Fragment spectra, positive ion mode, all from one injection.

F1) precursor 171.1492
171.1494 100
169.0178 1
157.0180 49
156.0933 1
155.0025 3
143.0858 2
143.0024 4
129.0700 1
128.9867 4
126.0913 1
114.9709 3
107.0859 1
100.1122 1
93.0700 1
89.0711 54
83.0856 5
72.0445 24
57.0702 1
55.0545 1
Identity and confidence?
[M+H]+ of C9H18N2O; best candidate, uncertain: 3-Cyclohexyl-1,1-dimethylurea, CN(C)C(=O)NC1CCCCC1. It comes off at 928 s.
Ranked candidates for C9H18N2O [M+H]+: 0.53 3-Cyclohexyl-1,1-dimethylurea, CN(C)C(=O)NC1CCCCC1; 0.47 not listed

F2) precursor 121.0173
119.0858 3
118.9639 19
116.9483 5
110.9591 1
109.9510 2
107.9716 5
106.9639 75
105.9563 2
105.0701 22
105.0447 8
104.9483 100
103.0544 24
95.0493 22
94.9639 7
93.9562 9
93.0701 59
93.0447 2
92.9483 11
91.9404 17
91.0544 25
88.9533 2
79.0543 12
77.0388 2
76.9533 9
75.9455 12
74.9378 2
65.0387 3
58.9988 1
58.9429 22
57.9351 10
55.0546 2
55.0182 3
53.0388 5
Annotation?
Unknown. It comes off at 932 s.

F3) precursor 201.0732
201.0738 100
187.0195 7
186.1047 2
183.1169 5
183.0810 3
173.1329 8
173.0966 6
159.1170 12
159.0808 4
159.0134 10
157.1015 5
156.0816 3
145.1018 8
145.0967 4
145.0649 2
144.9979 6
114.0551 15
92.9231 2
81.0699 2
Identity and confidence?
Ion formula probably C7H14NaO5+. Another ion of the same compound would help confirm this. It comes off at 929 s.

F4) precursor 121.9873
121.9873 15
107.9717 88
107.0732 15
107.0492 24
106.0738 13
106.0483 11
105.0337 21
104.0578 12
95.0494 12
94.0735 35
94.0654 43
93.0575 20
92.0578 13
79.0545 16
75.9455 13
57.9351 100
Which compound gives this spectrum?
Neutral losses: C2H6O to 75.9455. It comes off at 927 s.

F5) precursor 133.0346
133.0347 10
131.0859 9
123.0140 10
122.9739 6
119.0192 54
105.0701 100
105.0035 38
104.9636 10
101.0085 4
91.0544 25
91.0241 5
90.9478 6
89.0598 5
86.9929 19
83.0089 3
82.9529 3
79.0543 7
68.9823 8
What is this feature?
Reads as magnesium adduct ion (MgC3H9O4+). It comes off at 931 s.

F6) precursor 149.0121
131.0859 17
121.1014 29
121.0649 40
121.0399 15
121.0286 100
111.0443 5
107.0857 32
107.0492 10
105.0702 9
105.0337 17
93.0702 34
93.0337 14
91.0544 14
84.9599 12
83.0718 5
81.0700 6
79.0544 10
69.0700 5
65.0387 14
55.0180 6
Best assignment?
Small ions: 55.0180 C3H3O+. It comes off at 933 s.

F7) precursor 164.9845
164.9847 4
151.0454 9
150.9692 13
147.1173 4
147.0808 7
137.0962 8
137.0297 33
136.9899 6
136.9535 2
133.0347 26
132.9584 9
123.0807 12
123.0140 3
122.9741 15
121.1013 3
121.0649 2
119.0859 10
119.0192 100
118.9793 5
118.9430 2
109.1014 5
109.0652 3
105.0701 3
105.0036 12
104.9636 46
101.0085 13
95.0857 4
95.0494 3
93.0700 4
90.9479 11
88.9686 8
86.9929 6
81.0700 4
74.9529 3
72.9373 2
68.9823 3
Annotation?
Reads as iron adduct ion (FeC3H9O4+). A better scan would help confirm this. It comes off at 931 s.

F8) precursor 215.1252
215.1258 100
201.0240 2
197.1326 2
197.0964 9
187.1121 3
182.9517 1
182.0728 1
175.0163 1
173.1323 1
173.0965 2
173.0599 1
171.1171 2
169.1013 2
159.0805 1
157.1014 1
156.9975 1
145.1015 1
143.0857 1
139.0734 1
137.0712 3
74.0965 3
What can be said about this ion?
Small ions: 74.0965 C4H12N+. It comes off at 933 s.

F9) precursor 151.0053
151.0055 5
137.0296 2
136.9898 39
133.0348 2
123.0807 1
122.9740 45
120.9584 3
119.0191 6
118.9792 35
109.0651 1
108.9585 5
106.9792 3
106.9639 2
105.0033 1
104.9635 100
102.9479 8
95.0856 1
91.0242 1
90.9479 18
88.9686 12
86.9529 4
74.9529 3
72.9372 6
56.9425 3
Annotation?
Likely inorganic or metal-containing ion. It comes off at 929 s.

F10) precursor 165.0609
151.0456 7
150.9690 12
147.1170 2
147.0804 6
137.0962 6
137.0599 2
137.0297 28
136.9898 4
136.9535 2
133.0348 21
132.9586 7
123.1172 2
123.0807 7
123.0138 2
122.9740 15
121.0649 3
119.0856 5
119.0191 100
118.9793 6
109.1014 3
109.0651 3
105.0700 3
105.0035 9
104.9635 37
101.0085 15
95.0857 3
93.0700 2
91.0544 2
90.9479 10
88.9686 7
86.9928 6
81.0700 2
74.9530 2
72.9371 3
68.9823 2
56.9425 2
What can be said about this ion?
Reads as magnesium adduct ion (MgC4H13O5+). It comes off at 926 s.

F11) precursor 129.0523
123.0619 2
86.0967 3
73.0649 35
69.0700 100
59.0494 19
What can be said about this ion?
Ion formula probably C4H10NaO3+. Another ion of the same compound would help confirm this. It comes off at 928 s.

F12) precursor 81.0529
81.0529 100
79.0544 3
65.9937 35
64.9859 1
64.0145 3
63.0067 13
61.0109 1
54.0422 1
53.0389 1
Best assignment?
Ion formula probably C5H6N+. What was isolated is the M+1 isotope of that ion. It comes off at 927 s.

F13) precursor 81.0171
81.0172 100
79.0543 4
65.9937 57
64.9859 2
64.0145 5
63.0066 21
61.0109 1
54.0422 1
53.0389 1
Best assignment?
Neutral losses: H2O to 63.0066. It comes off at 927 s.

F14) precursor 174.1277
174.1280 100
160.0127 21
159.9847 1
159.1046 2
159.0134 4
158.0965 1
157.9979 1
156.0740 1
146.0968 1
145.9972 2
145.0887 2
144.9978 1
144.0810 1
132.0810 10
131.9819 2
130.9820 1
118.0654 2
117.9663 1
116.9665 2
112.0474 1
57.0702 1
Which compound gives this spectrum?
Neutral losses: C3H6 to 132.0810. The ion is C12H16N+. A better scan would help confirm this. It comes off at 931 s.

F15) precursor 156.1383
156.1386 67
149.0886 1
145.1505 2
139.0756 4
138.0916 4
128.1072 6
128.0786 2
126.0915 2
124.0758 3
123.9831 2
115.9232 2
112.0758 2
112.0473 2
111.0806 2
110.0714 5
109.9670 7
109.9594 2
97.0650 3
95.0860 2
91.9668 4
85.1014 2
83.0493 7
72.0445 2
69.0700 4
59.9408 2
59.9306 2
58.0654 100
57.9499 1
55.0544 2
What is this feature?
C9H18NO+; most likely C9H17NO as [M+H]+. No structure assigned. It comes off at 927 s.
Ranked candidates for C9H17NO [M+H]+: 0.34 Triacetonamine, CC1(C)CC(=O)CC(C)(C)N1; 0.66 not listed

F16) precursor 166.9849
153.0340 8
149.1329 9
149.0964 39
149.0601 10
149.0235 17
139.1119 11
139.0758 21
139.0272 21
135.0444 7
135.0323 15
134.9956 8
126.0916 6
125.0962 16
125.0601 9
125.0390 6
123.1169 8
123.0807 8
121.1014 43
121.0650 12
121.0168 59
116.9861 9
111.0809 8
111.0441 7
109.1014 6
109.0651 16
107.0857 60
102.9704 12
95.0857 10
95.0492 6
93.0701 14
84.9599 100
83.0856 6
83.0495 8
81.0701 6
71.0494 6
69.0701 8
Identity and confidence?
Not annotated. It comes off at 932 s.

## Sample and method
Mass spectrometer: Q Exactive HF
Method: LC-HRMS Q Exactive HF, positive mode
Extract: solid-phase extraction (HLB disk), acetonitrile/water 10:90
Setting: river, Luxembourg monitoring
Material: river surface water
Project: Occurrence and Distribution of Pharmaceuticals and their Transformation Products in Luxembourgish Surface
